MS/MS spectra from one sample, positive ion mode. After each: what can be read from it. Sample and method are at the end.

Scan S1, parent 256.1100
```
• 57.0706 → 0.20 <C4H9+>
• 60.0815 → 1.00 <C3H10N+>
• 70.8774 → 0.12
• 71.0860 → 0.14 <C5H11+>
```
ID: Best ion formula, uncertain: C13H19ClNO2+. Confidence 0.59. Elutes at 6.6 min.

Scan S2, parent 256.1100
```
• 57.0098 → 0.12
• 57.0706 → 0.37 <C4H9+>
• 58.0659 → 0.12 <C3H8N+>
• 60.0815 → 1.00 <C3H10N+>
• 71.0860 → 0.20 <C5H11+>
• 88.0250 → 0.17
```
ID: Best ion formula, uncertain: C13H19ClNO2+. This scan alone may not settle the call. Confidence 0.87. Elutes at 6.6 min.
Ranked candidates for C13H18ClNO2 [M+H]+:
- Alaproclate, CC(N)C(=O)OC(C)(C)Cc1ccc(Cl)cc1, p=26%
- none of these, p=74%

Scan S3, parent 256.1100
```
• 57.0706 → 0.28 <C4H9+>
• 60.0815 → 1.00 <C3H10N+>
• 85.9048 → 0.17
• 195.9958 → 0.19
```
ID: Best ion formula, uncertain: C13H19ClNO2+. Confidence 0.59. Elutes at 6.6 min.

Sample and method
Source given for the study: chemicals
Instrument: Q Exactive Plus
Setting: rinse
Method: positive mode, Q Exactive Plus
Extract: 50% ethanol
Treatment: carnitine spot, 10 uM
Material: skin swab extract
Dataset: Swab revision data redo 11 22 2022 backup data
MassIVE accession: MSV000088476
